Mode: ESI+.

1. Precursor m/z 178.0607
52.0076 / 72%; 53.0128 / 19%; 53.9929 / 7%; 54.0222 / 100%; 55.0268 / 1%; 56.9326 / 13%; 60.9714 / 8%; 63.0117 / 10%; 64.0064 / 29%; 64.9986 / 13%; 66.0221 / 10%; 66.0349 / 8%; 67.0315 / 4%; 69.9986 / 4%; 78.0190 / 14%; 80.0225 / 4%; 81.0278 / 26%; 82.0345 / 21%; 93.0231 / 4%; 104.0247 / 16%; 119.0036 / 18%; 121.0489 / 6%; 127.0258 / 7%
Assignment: Best ion formula, uncertain: C8H8N3O2+. A better scan would help confirm this. Much of the strong signal is not assigned to this ion. Retention 0.8 min.

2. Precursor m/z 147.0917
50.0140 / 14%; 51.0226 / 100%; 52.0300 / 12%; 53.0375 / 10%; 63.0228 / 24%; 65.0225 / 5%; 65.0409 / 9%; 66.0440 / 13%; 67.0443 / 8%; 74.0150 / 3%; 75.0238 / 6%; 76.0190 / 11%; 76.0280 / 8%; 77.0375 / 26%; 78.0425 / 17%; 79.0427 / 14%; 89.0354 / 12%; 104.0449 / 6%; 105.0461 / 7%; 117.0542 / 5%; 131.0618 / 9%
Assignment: [M+H]+ of C9H10N2, probably Dimethylbenzimidazole, Cc1cc2nc[nH]c2cc1C. Retention 0.7 min.
Fragment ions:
m/z 51.0226 C4H3+ loss of C5H8N2
m/z 53.0375 C4H5+ loss of C5H6N2
m/z 63.0228 C5H3+ loss of C4H8N2
m/z 77.0375 C6H5+ phenyl
Candidates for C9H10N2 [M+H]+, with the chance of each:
Dimethylbenzimidazole, Cc1cc2nc[nH]c2cc1C, p=0.71
other, p=0.29

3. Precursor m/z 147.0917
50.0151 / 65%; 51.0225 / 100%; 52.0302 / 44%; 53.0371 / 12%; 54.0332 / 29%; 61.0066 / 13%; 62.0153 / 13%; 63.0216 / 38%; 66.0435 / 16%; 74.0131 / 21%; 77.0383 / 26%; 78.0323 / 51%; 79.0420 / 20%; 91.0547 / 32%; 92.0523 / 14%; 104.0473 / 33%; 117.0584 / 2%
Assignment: [M+H]+ of C9H10N2; best candidate, uncertain: Dimethylbenzimidazole, Cc1cc2nc[nH]c2cc1C. Retention 0.7 min.
Fragment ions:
m/z 51.0225 C4H3+ loss of C5H8N2
m/z 53.0371 C4H5+ loss of C5H6N2
m/z 54.0332 C3H4N+ loss of C6H7N
m/z 63.0216 C5H3+ loss of C4H8N2
m/z 77.0383 C6H5+ loss of C3H6N2
m/z 78.0323 C5H4N+ loss of C4H7N
m/z 91.0547 C7H7+ loss of C2H4N2
Candidates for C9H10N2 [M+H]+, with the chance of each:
Dimethylbenzimidazole, Cc1cc2nc[nH]c2cc1C, p=0.50
1,3-Dimethylpyrrolo[1,2-a]pyrazine, Cc1cn2cccc2c(C)n1, p=0.06
3,4-Dimethylpyrrolo[1,2-a]pyrazine, Cc1ncc2cccn2c1C, p=0.05
other, p=0.39

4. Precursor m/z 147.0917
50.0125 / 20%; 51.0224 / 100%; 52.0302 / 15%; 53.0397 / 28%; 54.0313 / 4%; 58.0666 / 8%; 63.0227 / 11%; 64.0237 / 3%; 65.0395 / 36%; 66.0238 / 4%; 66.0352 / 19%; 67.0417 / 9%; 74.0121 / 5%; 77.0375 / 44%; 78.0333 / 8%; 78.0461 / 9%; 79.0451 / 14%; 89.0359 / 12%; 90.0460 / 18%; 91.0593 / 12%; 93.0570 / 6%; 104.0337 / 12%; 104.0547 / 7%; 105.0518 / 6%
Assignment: [M+H]+ of C9H10N2; best candidate, uncertain: Dimethylbenzimidazole, Cc1cc2nc[nH]c2cc1C. Retention 0.7 min.
Fragment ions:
m/z 51.0224 C4H3+ loss of C5H8N2
m/z 53.0397 C4H5+ loss of C5H6N2
m/z 58.0666 C3H8N+ loss of C6H3N
m/z 63.0227 C5H3+ loss of C4H8N2
m/z 65.0395 C5H5+ loss of C4H6N2
m/z 66.0352 C4H4N+ loss of C5H7N
m/z 77.0375 C6H5+ loss of C3H6N2
m/z 78.0333 C5H4N+ loss of C4H7N
Candidates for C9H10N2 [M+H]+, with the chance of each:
Dimethylbenzimidazole, Cc1cc2nc[nH]c2cc1C, p=0.67
other, p=0.33

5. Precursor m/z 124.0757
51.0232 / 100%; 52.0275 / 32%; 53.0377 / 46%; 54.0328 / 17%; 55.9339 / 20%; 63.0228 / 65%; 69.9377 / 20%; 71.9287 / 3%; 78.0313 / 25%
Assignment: [M+H]+ of C7H9NO; best candidate, uncertain: 2-(Pyridin-2-yl)ethanol, OCCc1ccccn1. Retention 0.6 min.
Fragment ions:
m/z 51.0232 C4H3+ loss of C3H7NO
m/z 53.0377 C4H5+ loss of C3H5NO
m/z 54.0328 C3H4N+ loss of C4H6O
m/z 63.0228 C5H3+ loss of C2H7NO
Candidates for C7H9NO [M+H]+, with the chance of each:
2-(Pyridin-2-yl)ethanol, OCCc1ccccn1, p=0.53
O-benzylhydroxylamine, NOCc1ccccc1, p=0.13
other, p=0.34

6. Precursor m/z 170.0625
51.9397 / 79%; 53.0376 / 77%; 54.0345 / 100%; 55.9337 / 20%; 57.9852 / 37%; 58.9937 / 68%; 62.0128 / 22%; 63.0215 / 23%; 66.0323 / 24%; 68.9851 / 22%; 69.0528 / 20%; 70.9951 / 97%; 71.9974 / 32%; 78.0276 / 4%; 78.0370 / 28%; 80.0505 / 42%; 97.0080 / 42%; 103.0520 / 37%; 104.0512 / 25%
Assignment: Best ion formula, uncertain: C8H12NOS+. Retention 0.7 min.
Fragment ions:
m/z 53.0376 C4H5+
m/z 54.0345 C3H4N+
m/z 58.9937 C2H3S+
m/z 63.0215 C5H3+
m/z 66.0323 C4H4N+
m/z 70.9951 C3H3S+ loss of C5H9NO
m/z 78.0370 C2H8NS+ loss of C6H4O
m/z 80.0505 C5H6N+ loss of C3H6OS
m/z 104.0512 C4H10NS+ loss of C4H2O

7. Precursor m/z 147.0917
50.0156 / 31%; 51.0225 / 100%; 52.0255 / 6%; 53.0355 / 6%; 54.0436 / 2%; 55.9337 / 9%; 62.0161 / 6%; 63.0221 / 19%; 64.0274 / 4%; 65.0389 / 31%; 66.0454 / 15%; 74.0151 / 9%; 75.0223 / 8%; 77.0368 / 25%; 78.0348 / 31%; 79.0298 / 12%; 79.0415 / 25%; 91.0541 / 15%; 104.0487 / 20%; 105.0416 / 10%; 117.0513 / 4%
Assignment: [M+H]+ of C9H10N2; best candidate, uncertain: Dimethylbenzimidazole, Cc1cc2nc[nH]c2cc1C. Retention 0.7 min.
Fragment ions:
m/z 51.0225 C4H3+ loss of C5H8N2
m/z 63.0221 C5H3+ loss of C4H8N2
m/z 65.0389 C5H5+ loss of C4H6N2
m/z 77.0368 C6H5+ loss of C3H6N2
m/z 78.0348 C5H4N+ loss of C4H7N
m/z 79.0298 C4H3N2+ loss of C5H8
m/z 91.0541 C7H7+ loss of C2H4N2
m/z 104.0487 C7H6N+ loss of C2H5N
Candidates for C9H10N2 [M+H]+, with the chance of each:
Dimethylbenzimidazole, Cc1cc2nc[nH]c2cc1C, p=0.51
1,3-Dimethylpyrrolo[1,2-a]pyrazine, Cc1cn2cccc2c(C)n1, p=0.06
3,4-Dimethylpyrrolo[1,2-a]pyrazine, Cc1ncc2cccn2c1C, p=0.05
other, p=0.38

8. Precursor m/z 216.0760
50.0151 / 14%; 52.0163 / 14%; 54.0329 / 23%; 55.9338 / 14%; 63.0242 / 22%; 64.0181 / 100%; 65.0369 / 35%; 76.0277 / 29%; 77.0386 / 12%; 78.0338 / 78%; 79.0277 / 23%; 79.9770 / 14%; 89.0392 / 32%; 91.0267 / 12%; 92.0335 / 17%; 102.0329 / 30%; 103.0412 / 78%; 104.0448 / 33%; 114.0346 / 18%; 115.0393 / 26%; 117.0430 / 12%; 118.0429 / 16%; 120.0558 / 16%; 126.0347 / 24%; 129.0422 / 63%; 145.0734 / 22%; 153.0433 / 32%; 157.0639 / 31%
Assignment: Ion C11H10N3O2+, likely [M+H]+ of C11H9N3O2; structure open. Retention 0.6 min.
Fragment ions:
m/z 54.0329 C3H4N+
m/z 63.0242 C5H3+
m/z 64.0181 C4H2N+
m/z 65.0369 C5H5+
m/z 77.0386 C6H5+
m/z 78.0338 C5H4N+
m/z 79.0277 C4H3N2+
m/z 89.0392 C7H5+
m/z 102.0329 C7H4N+
m/z 117.0430 C7H5N2+ loss of C4H5NO2
m/z 120.0558 C6H6N3+ loss of C5H4O2
Candidates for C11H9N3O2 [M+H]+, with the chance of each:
Pirquinozol, O=c1[nH]c2ccccc2c2cc(CO)nn12, p=0.26
ethyl 3-diazoindole-2-carboxylate, CCOC(=O)C1=Nc2ccccc2C1=[N+]=[N-], p=0.04
other, p=0.70

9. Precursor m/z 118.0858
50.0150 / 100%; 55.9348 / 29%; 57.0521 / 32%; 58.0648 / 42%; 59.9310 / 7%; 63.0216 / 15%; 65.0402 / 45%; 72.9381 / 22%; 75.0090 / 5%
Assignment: The ion is C5H12NO2+. A better scan would help confirm this. Retention 0.7 min.

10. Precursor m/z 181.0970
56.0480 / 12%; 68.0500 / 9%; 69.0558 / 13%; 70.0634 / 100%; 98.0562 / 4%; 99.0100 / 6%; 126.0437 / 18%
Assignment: Best ion formula, uncertain: C9H13N2O2+. Retention 0.6 min.
Fragment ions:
m/z 56.0480 C3H6N+
m/z 68.0500 C4H6N+
m/z 70.0634 C4H8N+

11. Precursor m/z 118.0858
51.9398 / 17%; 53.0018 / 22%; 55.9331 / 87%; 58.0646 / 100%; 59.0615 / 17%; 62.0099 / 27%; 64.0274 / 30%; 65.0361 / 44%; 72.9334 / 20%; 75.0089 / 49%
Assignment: The ion is C5H12NO2+. Much of the strong signal is not assigned to this ion. Retention 0.7 min.

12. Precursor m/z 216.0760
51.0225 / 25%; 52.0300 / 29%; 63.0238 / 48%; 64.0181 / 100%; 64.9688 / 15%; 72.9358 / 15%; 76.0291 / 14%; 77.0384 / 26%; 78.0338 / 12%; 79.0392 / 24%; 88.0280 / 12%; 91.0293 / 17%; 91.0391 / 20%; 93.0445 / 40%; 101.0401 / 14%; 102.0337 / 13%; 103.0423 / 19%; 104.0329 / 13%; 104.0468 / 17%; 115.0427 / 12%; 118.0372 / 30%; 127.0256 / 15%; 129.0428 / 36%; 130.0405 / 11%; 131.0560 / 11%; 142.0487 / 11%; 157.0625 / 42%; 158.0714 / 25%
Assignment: Best ion formula, uncertain: C11H10N3O2+. Retention 0.6 min.
Fragment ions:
m/z 51.0225 C4H3+
m/z 63.0238 C5H3+
m/z 64.0181 C4H2N+
m/z 77.0384 C6H5+
m/z 78.0338 C5H4N+
m/z 91.0293 C5H3N2+
m/z 93.0445 C5H5N2+
m/z 102.0337 C7H4N+
m/z 129.0428 C8H5N2+ loss of C3H5NO2
m/z 130.0405 C7H4N3+ loss of C4H6O2
m/z 158.0714 C9H8N3+ loss of C2H2O2
Candidates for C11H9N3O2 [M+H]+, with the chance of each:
Pirquinozol, O=c1[nH]c2ccccc2c2cc(CO)nn12, p=0.26
N-[(E)-furan-2-ylmethylideneamino]pyridine-4-carboxamide, O=C(NN=Cc1ccco1)c1ccncc1, p=0.04
other, p=0.70

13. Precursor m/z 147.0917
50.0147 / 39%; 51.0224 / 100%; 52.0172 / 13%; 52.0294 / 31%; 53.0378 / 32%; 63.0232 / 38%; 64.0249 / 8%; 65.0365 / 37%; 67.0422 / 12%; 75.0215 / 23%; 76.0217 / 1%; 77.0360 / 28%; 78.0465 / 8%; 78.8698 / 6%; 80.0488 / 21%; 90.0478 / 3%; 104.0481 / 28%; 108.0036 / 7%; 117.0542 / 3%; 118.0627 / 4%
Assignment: [M+H]+ of C9H10N2; best candidate, uncertain: Dimethylbenzimidazole, Cc1cc2nc[nH]c2cc1C. Retention 0.7 min.
Fragment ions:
m/z 51.0224 C4H3+ loss of C5H8N2
m/z 52.0172 C3H2N+ loss of C6H9N
m/z 53.0378 C4H5+ loss of C5H6N2
m/z 63.0232 C5H3+ loss of C4H8N2
m/z 80.0488 C5H6N+ loss of C4H5N
m/z 104.0481 C7H6N+ loss of C2H5N
Candidates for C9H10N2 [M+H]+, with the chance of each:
Dimethylbenzimidazole, Cc1cc2nc[nH]c2cc1C, p=0.51
1,3-Dimethylpyrrolo[1,2-a]pyrazine, Cc1cn2cccc2c(C)n1, p=0.06
3,4-Dimethylpyrrolo[1,2-a]pyrazine, Cc1ncc2cccn2c1C, p=0.05
other, p=0.38

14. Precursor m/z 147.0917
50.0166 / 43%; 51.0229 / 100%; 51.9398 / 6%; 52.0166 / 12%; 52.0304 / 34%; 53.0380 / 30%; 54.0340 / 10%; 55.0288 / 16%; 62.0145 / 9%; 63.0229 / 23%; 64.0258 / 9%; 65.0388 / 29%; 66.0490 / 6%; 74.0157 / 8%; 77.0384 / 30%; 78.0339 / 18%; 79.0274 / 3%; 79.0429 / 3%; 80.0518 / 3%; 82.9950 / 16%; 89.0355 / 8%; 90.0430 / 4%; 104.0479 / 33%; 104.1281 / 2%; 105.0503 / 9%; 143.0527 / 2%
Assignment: [M+H]+ of C9H10N2; best candidate, uncertain: Dimethylbenzimidazole, Cc1cc2nc[nH]c2cc1C. Retention 0.7 min.
Fragment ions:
m/z 51.0229 C4H3+ loss of C5H8N2
m/z 52.0166 C3H2N+ loss of C6H9N
m/z 53.0380 C4H5+ loss of C5H6N2
m/z 55.0288 C2H3N2+ loss of C7H8
m/z 63.0229 C5H3+ loss of C4H8N2
m/z 65.0388 C5H5+ loss of C4H6N2
m/z 77.0384 C6H5+ loss of C3H6N2
m/z 78.0339 C5H4N+ loss of C4H7N
m/z 104.0479 C7H6N+ loss of C2H5N
Candidates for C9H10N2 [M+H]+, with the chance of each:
Dimethylbenzimidazole, Cc1cc2nc[nH]c2cc1C, p=0.51
1,3-Dimethylpyrrolo[1,2-a]pyrazine, Cc1cn2cccc2c(C)n1, p=0.06
3,4-Dimethylpyrrolo[1,2-a]pyrazine, Cc1ncc2cccn2c1C, p=0.05
other, p=0.38

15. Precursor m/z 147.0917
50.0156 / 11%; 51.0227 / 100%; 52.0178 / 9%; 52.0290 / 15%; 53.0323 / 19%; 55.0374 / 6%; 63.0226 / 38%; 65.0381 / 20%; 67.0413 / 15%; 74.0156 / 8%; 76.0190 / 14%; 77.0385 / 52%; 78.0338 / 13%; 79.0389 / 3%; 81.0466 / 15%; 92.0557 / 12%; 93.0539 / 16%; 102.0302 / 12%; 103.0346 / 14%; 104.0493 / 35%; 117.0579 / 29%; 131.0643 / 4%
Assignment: Ion C9H11N2+, likely [M+H]+ of C9H10N2; structure open. Retention 0.7 min.
Fragment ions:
m/z 51.0227 C4H3+ loss of C5H8N2
m/z 52.0178 C3H2N+ loss of C6H9N
m/z 63.0226 C5H3+ loss of C4H8N2
m/z 65.0381 C5H5+ loss of C4H6N2
m/z 77.0385 C6H5+ loss of C3H6N2
m/z 78.0338 C5H4N+ loss of C4H7N
m/z 104.0493 C7H6N+ loss of C2H5N
Candidates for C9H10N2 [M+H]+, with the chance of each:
Dimethylbenzimidazole, Cc1cc2nc[nH]c2cc1C, p=0.49
1,3-Dimethylpyrrolo[1,2-a]pyrazine, Cc1cn2cccc2c(C)n1, p=0.06
3,4-Dimethylpyrrolo[1,2-a]pyrazine, Cc1ncc2cccn2c1C, p=0.05
other, p=0.40

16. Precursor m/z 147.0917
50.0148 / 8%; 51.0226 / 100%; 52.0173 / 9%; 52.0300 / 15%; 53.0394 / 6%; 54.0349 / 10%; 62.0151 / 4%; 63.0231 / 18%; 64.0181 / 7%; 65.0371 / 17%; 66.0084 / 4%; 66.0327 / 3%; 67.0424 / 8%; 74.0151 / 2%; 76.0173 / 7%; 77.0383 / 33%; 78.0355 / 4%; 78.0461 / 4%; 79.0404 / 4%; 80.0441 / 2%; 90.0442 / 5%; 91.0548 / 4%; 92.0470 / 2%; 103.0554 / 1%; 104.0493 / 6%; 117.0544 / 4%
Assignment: [M+H]+ of C9H10N2; best candidate, uncertain: Dimethylbenzimidazole, Cc1cc2nc[nH]c2cc1C. Retention 0.7 min.
Fragment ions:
m/z 51.0226 C4H3+ loss of C5H8N2
m/z 52.0173 C3H2N+ loss of C6H9N
m/z 53.0394 C4H5+ loss of C5H6N2
m/z 54.0349 C3H4N+ loss of C6H7N
m/z 63.0231 C5H3+ loss of C4H8N2
m/z 64.0181 C4H2N+ loss of C5H9N
m/z 65.0371 C5H5+ loss of C4H6N2
m/z 77.0383 C6H5+ loss of C3H6N2
m/z 91.0548 C7H7+ loss of C2H4N2
m/z 104.0493 C7H6N+ loss of C2H5N
Candidates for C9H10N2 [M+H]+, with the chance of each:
Dimethylbenzimidazole, Cc1cc2nc[nH]c2cc1C, p=0.51
1,3-Dimethylpyrrolo[1,2-a]pyrazine, Cc1cn2cccc2c(C)n1, p=0.06
3,4-Dimethylpyrrolo[1,2-a]pyrazine, Cc1ncc2cccn2c1C, p=0.05
other, p=0.38

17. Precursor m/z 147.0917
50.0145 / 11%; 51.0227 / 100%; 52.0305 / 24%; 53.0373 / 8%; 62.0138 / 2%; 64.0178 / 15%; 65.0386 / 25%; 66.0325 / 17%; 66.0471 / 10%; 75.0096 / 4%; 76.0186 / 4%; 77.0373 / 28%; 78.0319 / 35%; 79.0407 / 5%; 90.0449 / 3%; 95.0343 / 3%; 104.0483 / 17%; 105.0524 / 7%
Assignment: [M+H]+ of C9H10N2; best candidate, uncertain: Dimethylbenzimidazole, Cc1cc2nc[nH]c2cc1C. Retention 0.7 min.
Fragment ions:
m/z 51.0227 C4H3+ loss of C5H8N2
m/z 53.0373 C4H5+ loss of C5H6N2
m/z 64.0178 C4H2N+ loss of C5H9N
m/z 65.0386 C5H5+ loss of C4H6N2
m/z 66.0325 C4H4N+ loss of C5H7N
m/z 77.0373 C6H5+ loss of C3H6N2
m/z 78.0319 C5H4N+ loss of C4H7N
m/z 104.0483 C7H6N+ loss of C2H5N
Candidates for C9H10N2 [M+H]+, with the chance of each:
Dimethylbenzimidazole, Cc1cc2nc[nH]c2cc1C, p=0.51
1,3-Dimethylpyrrolo[1,2-a]pyrazine, Cc1cn2cccc2c(C)n1, p=0.06
3,4-Dimethylpyrrolo[1,2-a]pyrazine, Cc1ncc2cccn2c1C, p=0.05
other, p=0.38

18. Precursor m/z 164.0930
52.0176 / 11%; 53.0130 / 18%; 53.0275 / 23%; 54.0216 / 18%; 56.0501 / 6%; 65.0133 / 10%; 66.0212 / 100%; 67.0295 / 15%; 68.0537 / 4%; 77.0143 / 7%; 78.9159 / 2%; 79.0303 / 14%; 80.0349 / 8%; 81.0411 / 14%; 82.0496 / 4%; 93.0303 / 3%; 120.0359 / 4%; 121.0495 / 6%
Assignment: [M+H]+ of C7H9N5, probably 6-dimethylaminopurine, CN(C)c1ncnc2nc[nH]c12. Retention 0.6 min.
Fragment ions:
m/z 52.0176 C3H2N+
m/z 53.0130 C2HN2+
m/z 56.0501 C3H6N+
m/z 65.0133 C3HN2+ loss of C4H9N3
m/z 67.0295 C3H3N2+ loss of C4H7N3
m/z 77.0143 C4HN2+ loss of C3H9N3
m/z 79.0303 C4H3N2+ loss of C3H7N3
m/z 121.0495 C5H5N4+ loss of C2H5N
Candidates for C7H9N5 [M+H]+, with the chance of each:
6-dimethylaminopurine, CN(C)c1ncnc2nc[nH]c12, p=0.86
other, p=0.14

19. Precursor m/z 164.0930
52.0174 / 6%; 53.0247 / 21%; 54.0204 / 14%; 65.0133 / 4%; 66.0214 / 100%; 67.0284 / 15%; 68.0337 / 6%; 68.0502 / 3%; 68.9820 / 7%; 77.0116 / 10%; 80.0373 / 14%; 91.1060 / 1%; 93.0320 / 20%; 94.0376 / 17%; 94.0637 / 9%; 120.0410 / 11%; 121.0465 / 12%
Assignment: [M+H]+ of C7H9N5, probably 6-dimethylaminopurine, CN(C)c1ncnc2nc[nH]c12. Retention 0.6 min.
Fragment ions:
m/z 52.0174 C3H2N+
m/z 67.0284 C3H3N2+ loss of C4H7N3
m/z 77.0116 C4HN2+ loss of C3H9N3
Candidates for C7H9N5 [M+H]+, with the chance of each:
6-dimethylaminopurine, CN(C)c1ncnc2nc[nH]c12, p=0.84
other, p=0.16

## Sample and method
Species: Antarctic bacteria
Acquired on: Agilent QTOF
Study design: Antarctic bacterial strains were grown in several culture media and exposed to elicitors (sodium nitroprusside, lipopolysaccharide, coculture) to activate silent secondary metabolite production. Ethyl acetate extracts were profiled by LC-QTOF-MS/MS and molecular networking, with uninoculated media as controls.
Sample metadata: medium: YES; treatment: lipopolysaccharide (LPS)
Project: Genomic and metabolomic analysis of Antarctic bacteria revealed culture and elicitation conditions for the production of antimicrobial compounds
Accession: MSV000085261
